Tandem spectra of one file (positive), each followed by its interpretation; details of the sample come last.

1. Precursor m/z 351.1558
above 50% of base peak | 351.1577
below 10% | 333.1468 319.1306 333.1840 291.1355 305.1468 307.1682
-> Likely metal adduct ion. Observed at 190 s.

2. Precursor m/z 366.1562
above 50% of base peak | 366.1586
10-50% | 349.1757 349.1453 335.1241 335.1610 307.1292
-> Ion formula probably C19H20N5O3+. This scan alone may not settle the call. Observed at 210 s.

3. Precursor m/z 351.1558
above 50% of base peak | 351.1568 [C20H24NaO4+ precursor]
below 10% | 333.1463 319.1297 [C19H20NaO3+] 291.1344 [C18H20NaO2+] 305.1503 [C19H22NaO2+] 333.1833
-> Ion formula C20H24NaO4+; adduct and structure open. Observed at 186 s.

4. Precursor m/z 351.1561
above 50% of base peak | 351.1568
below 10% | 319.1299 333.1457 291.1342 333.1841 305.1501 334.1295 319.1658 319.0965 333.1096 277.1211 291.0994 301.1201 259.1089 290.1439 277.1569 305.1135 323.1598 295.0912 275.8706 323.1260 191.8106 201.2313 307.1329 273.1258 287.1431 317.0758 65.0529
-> Likely metal adduct ion. Observed at 213 s.

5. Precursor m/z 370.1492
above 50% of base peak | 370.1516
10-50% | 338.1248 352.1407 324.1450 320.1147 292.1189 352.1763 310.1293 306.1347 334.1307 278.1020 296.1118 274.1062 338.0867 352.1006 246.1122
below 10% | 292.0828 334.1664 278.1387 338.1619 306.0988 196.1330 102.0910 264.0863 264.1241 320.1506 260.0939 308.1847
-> Ion formula probably C17H24NO8+. This ion alone may not settle the call. Observed at 214 s.

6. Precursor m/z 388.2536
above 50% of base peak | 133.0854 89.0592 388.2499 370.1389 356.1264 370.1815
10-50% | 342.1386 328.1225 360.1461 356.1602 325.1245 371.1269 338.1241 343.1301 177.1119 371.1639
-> [M+NH4]+ of C16H34O9, probably Octaethylene glycol, OCCOCCOCCOCCOCCOCCOCCOCCO. Observed at 195 s.

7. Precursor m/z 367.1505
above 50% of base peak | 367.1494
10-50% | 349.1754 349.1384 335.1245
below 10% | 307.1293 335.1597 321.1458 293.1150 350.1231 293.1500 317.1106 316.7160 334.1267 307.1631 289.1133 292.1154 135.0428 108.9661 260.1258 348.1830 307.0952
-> Ion formula probably C20H24NaO5+. Observed at 202 s.

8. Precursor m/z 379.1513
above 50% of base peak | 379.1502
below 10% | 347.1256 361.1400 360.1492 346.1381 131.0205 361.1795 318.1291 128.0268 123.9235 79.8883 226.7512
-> Ion formula probably C21H24NaO5+. Observed at 180 s.

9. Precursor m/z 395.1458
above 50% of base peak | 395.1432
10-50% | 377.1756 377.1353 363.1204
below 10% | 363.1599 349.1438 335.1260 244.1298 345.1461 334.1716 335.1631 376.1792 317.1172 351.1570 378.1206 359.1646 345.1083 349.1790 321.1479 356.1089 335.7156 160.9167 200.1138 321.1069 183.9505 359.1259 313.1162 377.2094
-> Ion formula probably C21H24NaO6+. This scan alone may not settle the call. Observed at 178 s.

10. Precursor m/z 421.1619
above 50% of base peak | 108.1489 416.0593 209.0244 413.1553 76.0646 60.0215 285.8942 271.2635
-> Ion formula probably C23H26NaO6+. This scan alone may not settle the call. Observed at 204 s.

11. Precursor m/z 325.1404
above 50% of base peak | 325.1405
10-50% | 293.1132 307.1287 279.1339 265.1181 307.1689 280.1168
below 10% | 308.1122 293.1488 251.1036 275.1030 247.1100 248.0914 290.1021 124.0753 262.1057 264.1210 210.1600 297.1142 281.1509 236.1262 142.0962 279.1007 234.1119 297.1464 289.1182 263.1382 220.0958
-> Mass differences fit H2O to 307.1287, CH4O to 293.1132, CH2O2 to 279.1339, C2H4O2 to 265.1181. By mass alone: 142.0962 C6H12N3O+, 124.0753 C7H10NO+. Formula candidates: C16H17N6O2+ 0.36; C18H22NaO4+ 0.15. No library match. Observed at 183 s.

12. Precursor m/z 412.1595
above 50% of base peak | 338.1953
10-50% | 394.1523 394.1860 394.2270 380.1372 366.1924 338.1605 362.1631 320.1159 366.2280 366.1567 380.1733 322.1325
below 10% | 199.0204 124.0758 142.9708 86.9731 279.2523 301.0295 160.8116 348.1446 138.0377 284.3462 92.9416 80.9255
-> Ion formula probably C19H26NO9+. This scan alone may not settle the call. Observed at 211 s.

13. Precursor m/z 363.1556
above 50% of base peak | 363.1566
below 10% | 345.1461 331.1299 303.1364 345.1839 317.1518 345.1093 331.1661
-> Ion formula probably C19H19N6O2+. This scan alone may not settle the call. Observed at 198 s.

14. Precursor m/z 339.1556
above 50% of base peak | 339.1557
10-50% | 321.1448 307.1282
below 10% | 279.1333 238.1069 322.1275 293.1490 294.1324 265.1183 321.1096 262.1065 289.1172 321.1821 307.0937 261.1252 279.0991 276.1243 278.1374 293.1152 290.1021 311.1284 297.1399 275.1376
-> Mass differences fit NH3 to 322.1275, H2O to 321.1448, CH4O to 307.1282, C2H4O2 to 279.1333. Formula: undetermined. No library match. Observed at 198 s.

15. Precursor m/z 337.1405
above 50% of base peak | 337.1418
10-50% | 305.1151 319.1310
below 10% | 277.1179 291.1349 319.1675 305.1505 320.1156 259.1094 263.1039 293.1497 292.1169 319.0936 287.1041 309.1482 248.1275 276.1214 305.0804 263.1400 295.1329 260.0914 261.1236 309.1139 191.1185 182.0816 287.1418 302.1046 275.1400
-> Mass differences fit CO2 to 293.1497, CH2O2 to 291.1349, C2H4O2 to 277.1179, C2H2O3 to 263.1400. Formula: undetermined. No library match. Observed at 185 s.

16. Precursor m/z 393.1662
above 50% of base peak | 393.1660 [C22H26NaO5+ precursor]
below 10% | 375.1550 [C22H24NaO4+] 361.1405 [C21H22NaO4+] 333.1450 [C20H22NaO3+] 347.1218
-> Ion formula probably C22H26NaO5+. This scan alone may not settle the call. Observed at 186 s.

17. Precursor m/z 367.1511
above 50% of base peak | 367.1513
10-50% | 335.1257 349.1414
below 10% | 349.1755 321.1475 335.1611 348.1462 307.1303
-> Ion formula probably C20H24NaO5+. This scan alone may not settle the call. Observed at 187 s.

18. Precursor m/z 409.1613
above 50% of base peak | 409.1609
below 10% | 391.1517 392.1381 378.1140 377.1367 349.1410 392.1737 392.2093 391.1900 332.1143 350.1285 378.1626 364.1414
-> Ion formula probably C22H26NaO6+. This scan alone may not settle the call. Observed at 183 s.

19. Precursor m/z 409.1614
above 50% of base peak | 409.1590 [C22H26NaO6+ precursor]
10-50% | 391.1487 [C22H24NaO5+]
below 10% | 377.1346 [C21H22NaO5+]
-> Ion formula probably C22H26NaO6+. Observed at 180 s.

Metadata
Source given for the study: environmental samples
Acquired on: Q Exactive
Study design: Deep (>500 m) Pacific Ocean seawater samples from several sites were analysed for refractory dissolved organic matter by untargeted mass spectrometry. The design is descriptive across sampling sites, with blanks and standards as controls.
Setting: Station M, Pacific, deep water (>500 m)
Material: deep seawater dissolved organic matter
Data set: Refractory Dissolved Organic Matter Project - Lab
